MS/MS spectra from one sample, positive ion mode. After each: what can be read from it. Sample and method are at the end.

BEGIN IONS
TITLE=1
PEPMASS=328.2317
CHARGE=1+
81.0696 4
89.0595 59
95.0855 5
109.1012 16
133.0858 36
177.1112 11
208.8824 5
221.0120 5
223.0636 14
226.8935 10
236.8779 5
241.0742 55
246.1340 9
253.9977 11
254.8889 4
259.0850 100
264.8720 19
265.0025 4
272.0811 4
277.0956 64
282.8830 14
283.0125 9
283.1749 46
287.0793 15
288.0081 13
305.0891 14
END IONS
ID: Ion formula probably C14H34NO7+. This scan alone may not settle the call. Some main peaks are unassigned, so the spectrum may be mixed. Retention time: 1.6 min.

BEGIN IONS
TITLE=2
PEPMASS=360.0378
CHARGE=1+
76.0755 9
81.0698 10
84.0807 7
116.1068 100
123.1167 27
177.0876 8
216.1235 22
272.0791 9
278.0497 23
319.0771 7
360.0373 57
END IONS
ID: Low-mass fragments fit 123.1167 C9H15+, 116.1068 C6H14NO+, 84.0807 C5H10N+, 81.0698 C6H9+, 76.0755 C3H10NO+. Retention time: 1.6 min.

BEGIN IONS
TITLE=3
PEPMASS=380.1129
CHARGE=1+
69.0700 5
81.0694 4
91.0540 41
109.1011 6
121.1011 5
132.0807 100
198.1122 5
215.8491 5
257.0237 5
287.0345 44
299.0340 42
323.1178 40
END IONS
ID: Low-mass fragments fit 132.0807 C9H10N+, 109.1011 C8H13+, 91.0540 C7H7+, 69.0700 C5H9+. Ranked ion formulas (unconfirmed): C19H20ClN3NaO2+ 0.20; C16H23NNaO6S+ 0.08. Retention time: 1.6 min.

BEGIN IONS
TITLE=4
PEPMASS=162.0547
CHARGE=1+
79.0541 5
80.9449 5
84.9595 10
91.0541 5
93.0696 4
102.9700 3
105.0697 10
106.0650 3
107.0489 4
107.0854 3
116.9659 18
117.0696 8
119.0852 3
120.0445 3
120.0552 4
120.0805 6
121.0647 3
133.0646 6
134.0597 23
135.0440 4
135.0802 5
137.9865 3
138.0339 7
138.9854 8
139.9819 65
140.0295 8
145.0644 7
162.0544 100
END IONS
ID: Ion formula probably C9H8NO2+. This scan alone may not settle the call. Retention time: 1.6 min.

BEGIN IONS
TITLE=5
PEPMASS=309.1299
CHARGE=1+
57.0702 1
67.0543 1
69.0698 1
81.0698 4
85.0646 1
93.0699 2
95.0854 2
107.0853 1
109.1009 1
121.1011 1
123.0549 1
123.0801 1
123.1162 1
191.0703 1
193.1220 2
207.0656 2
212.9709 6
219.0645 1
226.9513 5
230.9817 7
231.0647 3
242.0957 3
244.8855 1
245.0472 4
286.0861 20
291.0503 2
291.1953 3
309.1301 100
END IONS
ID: Ion formula probably C14H22NaO6+. This ion alone may not settle the call. Retention time: 1.6 min.

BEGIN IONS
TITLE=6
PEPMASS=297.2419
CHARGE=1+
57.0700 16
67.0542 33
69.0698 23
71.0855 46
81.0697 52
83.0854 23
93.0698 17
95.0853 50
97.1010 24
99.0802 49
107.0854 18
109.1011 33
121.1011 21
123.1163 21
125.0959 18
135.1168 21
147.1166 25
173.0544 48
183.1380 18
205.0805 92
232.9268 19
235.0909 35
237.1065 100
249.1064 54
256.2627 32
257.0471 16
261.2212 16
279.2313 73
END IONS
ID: The ion is C18H33O3+. Retention time: 1.6 min.
Peaks:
57.0700 C4H9+
67.0542 C5H7+
69.0698 C5H9+
71.0855 C5H11+
81.0697 C6H9+
83.0854 C6H11+
93.0698 C7H9+
95.0853 C7H11+
97.1010 C7H13+
99.0802 C6H11O+ (loss of C12H22O2)
107.0854 C8H11+ (loss of C10H22O3)
109.1011 C8H13+ (loss of C10H20O3)
121.1011 C9H13+ (loss of C9H20O3)
123.1163 C9H15+ (loss of C9H18O3)
125.0959 C8H13O+ (loss of C10H20O2)
135.1168 C10H15+ (loss of C8H18O3)
147.1166 C11H15+ (loss of C7H18O3)
183.1380 C11H19O2+ (loss of C7H14O)
261.2212 C18H29O+ (loss of 2 H2O)
279.2313 C18H31O2+ (loss of H2O)

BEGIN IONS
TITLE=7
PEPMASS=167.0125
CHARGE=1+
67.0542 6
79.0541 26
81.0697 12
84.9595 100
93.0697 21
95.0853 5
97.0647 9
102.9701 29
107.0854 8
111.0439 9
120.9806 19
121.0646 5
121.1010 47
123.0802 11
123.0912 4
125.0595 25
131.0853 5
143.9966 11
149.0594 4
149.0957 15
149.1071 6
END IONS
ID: Likely inorganic or metal-containing ion. This scan alone may not settle the call. Retention time: 1.7 min.

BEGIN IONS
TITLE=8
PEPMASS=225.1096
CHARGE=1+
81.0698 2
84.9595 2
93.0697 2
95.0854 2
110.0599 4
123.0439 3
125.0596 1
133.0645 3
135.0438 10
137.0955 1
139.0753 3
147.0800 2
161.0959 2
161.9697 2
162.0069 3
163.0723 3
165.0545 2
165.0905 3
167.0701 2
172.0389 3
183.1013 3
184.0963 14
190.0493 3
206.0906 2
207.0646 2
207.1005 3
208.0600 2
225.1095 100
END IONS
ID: Ion formula probably C10H18NaO4+. This scan alone may not settle the call. Retention time: 1.7 min.

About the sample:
Mass spectrometer: Q Exactive
Study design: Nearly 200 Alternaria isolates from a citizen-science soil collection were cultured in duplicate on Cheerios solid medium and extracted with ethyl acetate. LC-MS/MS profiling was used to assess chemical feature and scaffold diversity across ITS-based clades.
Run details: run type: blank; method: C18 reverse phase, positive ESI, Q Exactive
Dataset: Chemical and Genetic Fungal Diversity
